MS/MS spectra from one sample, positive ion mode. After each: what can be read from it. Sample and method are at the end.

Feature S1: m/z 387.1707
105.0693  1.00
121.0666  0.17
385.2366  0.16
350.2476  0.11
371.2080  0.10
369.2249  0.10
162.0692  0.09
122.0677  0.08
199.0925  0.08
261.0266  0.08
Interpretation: Ion formula probably C21H27N2O3S+. Elutes at 290 s.
Assigned peaks: m/z 121.0666 C8H9O+ | m/z 105.0693 C8H9+

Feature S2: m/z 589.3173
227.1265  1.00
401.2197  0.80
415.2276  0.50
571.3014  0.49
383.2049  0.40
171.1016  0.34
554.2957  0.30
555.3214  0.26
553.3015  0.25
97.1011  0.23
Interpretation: Ion formula probably C29H49O12+. Elutes at 310 s.
Assigned peaks: m/z 553.3015 C29H45O10+ (2 H2O lost) | m/z 401.2197 C20H33O8+ | m/z 383.2049 C20H31O7+ | m/z 227.1265 C12H19O4+ | m/z 171.1016 C9H15O3+ | m/z 97.1011 C7H13+

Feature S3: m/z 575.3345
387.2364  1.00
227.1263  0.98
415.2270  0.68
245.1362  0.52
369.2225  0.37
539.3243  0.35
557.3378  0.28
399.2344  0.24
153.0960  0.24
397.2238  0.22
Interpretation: Ion C29H51O11+, likely [M+H]+ of C29H50O11; structure open. Likely class: Glycerolipids. This scan alone may not settle the call. Elutes at 316 s.
Assigned peaks: m/z 557.3378 C29H49O10+ (H2O lost) | m/z 539.3243 C29H47O9+ (2 H2O lost) | m/z 397.2238 C21H33O7+ | m/z 387.2364 C20H35O7+ | m/z 227.1263 C12H19O4+

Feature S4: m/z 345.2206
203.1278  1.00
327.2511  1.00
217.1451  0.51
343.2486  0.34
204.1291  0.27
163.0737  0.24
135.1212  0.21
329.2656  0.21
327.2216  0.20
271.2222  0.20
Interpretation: Precursor loses C2H2O3 to 271.2222. Elutes at 330 s.

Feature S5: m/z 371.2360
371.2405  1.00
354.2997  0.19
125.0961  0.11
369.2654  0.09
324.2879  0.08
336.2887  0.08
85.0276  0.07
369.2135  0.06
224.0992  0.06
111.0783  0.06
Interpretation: No annotation. Elutes at 334 s.

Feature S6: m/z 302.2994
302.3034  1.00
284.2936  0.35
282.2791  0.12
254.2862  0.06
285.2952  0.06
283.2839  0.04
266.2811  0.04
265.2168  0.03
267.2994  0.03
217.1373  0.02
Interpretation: Precursor loses H2O to 284.2936, 2 H2O to 266.2811. Elutes at 336 s.

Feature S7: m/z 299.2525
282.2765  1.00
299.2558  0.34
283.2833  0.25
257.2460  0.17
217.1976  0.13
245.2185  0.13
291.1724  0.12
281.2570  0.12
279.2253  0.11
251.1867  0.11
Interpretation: Precursor loses C2H2O to 257.2460. Elutes at 338 s.

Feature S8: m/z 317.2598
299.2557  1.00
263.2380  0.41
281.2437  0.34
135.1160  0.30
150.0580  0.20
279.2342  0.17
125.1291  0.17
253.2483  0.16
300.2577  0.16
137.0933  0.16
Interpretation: Precursor loses 2 H2O to 281.2437, CH2O2 + H2O to 253.2483. Elutes at 338 s.

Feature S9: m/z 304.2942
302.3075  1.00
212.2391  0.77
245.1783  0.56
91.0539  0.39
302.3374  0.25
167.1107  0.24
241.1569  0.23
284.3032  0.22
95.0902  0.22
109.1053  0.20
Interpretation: No confident match or formula. Elutes at 340 s.

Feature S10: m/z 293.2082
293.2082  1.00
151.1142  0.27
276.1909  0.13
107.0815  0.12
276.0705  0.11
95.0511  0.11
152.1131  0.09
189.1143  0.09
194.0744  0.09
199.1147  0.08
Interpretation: Ion formula probably C16H30NaO3+. Another ion of the same compound would help confirm this. Elutes at 340 s.

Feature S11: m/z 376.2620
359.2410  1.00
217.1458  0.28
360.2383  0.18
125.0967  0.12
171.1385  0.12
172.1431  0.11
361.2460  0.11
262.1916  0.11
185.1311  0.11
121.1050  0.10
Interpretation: Precursor loses NH3 to 359.2410. Fragments with one fitting formula: 172.1431 C8H18N3O+. Elutes at 347 s.

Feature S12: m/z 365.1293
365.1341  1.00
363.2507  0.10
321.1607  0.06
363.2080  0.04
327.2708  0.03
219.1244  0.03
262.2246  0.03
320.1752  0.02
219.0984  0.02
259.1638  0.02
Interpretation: Ion formula probably C20H22NaO5+. Another ion of the same compound would help confirm this. Elutes at 356 s.

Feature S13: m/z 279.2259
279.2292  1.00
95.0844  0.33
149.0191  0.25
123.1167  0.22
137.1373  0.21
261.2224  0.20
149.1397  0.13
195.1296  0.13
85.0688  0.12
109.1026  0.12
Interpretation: Unknown. Elutes at 356 s.

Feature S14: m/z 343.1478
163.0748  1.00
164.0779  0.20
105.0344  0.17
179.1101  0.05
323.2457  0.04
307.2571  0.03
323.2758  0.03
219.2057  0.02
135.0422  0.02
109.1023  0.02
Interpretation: Tentatively Di(propylene glycol) dibenzoate, CC(COCC(C)OC(=O)c1ccccc1)OC(=O)c1ccccc1 (C20H22O5, [M+H]+). Likely class: Benzene and substituted derivatives. This scan alone may not settle the call. Elutes at 357 s.
Assigned peaks: m/z 163.0748 C10H11O2+ | m/z 105.0344 C7H5O+
Ranked candidates for C20H22O5 [M+H]+: 0.57 Di(propylene glycol) dibenzoate, CC(COCC(C)OC(=O)c1ccccc1)OC(=O)c1ccccc1 | 0.10 2-(2-benzoyloxypropoxy)propyl benzoate, CC(COC(=O)c1ccccc1)OCC(C)OC(=O)c1ccccc1 | 0.09 3-(3-benzoyloxypropoxy)propyl benzoate, O=C(OCCCOCCCOC(=O)c1ccccc1)c1ccccc1 | 0.08 2-(1-benzoyloxypropan-2-yloxy)propyl benzoate, CC(COC(=O)c1ccccc1)OC(C)COC(=O)c1ccccc1 | 0.16 other

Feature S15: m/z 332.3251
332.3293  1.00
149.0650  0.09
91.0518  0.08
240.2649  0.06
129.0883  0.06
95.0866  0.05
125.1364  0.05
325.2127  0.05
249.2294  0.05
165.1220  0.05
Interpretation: Ion formula probably C23H42N+. This scan alone may not settle the call. Elutes at 371 s.

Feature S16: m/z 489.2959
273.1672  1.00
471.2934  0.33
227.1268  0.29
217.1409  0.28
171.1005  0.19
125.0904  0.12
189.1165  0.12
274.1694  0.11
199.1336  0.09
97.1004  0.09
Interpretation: Precursor loses H2O to 471.2934. Fragments with one fitting formula: 97.1004 C7H13+. Elutes at 371 s.

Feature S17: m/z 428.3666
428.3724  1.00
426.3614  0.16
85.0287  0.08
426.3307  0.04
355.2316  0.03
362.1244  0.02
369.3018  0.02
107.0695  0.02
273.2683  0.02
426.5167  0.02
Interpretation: Fragments with one fitting formula: 107.0695 C4H11O3+. Tentative formulas, best first: C25H50NO4+ (50% of fragment height). Elutes at 382 s.

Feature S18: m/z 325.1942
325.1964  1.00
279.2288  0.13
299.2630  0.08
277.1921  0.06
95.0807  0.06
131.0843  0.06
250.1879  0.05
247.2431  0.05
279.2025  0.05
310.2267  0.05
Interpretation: Precursor loses CH4S to 277.1921. Elutes at 399 s.

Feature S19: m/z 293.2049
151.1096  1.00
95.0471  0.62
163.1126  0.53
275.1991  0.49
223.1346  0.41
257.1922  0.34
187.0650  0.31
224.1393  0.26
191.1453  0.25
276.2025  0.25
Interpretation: Precursor loses H2O to 275.1991. Elutes at 404 s.

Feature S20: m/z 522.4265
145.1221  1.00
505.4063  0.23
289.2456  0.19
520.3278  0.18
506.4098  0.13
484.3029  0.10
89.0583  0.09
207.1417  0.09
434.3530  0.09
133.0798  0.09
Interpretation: Precursor loses NH3 to 505.4063. Fragments with one fitting formula: 89.0583 C4H9O2+. Elutes at 407 s.

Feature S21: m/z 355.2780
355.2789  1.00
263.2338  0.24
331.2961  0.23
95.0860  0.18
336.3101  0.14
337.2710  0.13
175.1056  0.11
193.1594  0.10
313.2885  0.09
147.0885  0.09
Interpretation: Precursor loses H2O to 337.2710. Fragments with one fitting formula: 95.0860 C7H11+. Elutes at 412 s.

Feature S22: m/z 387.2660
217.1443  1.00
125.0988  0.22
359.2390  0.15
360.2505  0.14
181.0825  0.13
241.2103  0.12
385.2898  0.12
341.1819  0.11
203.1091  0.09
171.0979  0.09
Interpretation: Precursor loses C2H4 to 359.2390, C6H10O4 to 241.2103. Elutes at 412 s.

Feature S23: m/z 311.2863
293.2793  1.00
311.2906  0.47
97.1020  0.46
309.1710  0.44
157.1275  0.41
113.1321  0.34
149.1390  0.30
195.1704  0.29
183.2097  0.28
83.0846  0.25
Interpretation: Precursor loses H2O to 293.2793. Fragments with one fitting formula: 97.1020 C7H13+, 83.0846 C6H11+. Elutes at 418 s.

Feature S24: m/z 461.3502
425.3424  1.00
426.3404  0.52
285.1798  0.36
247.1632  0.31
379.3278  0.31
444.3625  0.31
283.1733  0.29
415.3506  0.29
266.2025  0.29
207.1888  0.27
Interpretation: Precursor loses CH2O2 to 415.3506. Elutes at 428 s.

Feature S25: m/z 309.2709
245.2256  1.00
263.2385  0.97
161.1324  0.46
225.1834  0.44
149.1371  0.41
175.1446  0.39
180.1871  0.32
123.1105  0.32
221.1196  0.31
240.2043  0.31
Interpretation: No annotation. Elutes at 432 s.

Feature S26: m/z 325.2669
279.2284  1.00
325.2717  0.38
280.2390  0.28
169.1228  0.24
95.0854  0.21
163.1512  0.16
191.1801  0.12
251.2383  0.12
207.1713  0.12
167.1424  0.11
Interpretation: Precursor loses C2H6O to 279.2284. Elutes at 445 s.

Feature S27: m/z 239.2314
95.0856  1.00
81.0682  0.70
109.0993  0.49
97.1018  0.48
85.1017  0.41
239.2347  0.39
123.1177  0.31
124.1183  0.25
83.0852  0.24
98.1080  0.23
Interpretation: No confident match or formula. Elutes at 452 s.

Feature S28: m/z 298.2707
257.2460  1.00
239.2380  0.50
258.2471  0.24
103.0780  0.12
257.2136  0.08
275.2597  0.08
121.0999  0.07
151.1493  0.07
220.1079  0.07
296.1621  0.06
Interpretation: Tentative formulas, best first: C18H36NO2+ (35% of fragment height). Elutes at 452 s.

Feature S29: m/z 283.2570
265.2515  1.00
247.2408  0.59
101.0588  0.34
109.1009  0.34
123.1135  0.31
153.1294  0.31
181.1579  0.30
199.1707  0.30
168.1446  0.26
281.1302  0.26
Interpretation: Not annotated. Elutes at 458 s.

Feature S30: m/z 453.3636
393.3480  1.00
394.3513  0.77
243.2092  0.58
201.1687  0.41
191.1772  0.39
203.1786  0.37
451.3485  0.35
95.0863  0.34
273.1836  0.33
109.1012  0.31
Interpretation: Precursor loses C2H4O2 to 393.3480. Fragments with one fitting formula: 95.0863 C7H11+. Elutes at 492 s.

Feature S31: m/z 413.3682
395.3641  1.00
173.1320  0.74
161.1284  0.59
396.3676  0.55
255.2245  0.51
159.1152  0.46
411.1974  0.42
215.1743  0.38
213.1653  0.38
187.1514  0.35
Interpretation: Precursor loses H2O to 395.3641. Elutes at 498 s.

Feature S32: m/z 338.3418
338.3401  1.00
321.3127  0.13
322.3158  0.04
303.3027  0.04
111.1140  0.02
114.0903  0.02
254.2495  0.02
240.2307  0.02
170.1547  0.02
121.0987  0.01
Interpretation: Ion C22H44NO+, likely [M+H]+ of C22H43NO; structure open. Likely class: Fatty Acyls. This scan alone may not settle the call. Elutes at 501 s.
Assigned peaks: m/z 338.3401 C22H44NO+ precursor | m/z 321.3127 C22H41O+ (NH3 lost) | m/z 303.3027 C22H39+ (H2O + NH3 lost) | m/z 254.2495 C16H32NO+ (C6H12 lost) | m/z 240.2307 C15H30NO+ (C7H14 lost) | m/z 170.1547 C10H20NO+ | m/z 114.0903 C6H12NO+

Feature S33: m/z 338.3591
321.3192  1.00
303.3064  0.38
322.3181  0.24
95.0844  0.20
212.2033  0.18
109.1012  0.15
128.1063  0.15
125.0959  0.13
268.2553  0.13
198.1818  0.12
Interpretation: No confident match or formula. Elutes at 502 s.

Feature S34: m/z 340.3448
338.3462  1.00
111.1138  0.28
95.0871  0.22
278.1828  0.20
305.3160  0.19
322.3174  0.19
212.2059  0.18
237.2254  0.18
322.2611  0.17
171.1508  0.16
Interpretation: Fragments with one fitting formula: 95.0871 C7H11+. Elutes at 529 s.

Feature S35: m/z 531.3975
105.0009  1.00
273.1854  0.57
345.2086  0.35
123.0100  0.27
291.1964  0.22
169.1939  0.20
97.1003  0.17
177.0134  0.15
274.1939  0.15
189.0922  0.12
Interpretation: Fragments with one fitting formula: 169.1939 C12H25+, 97.1003 C7H13+. Elutes at 536 s.

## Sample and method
Species: Mus musculus
Mass spectrometer: maXis
Preparation in this study: Mouse samples and SA113 culture extracts (EtOAc/CHCl3 or MeOH) analysed by LC-MS on a maXis qTOF instrument.
Group: G3
Data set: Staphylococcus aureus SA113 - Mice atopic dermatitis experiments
Keywords: atopic dermatitis, Staphylococcus aureus
MassIVE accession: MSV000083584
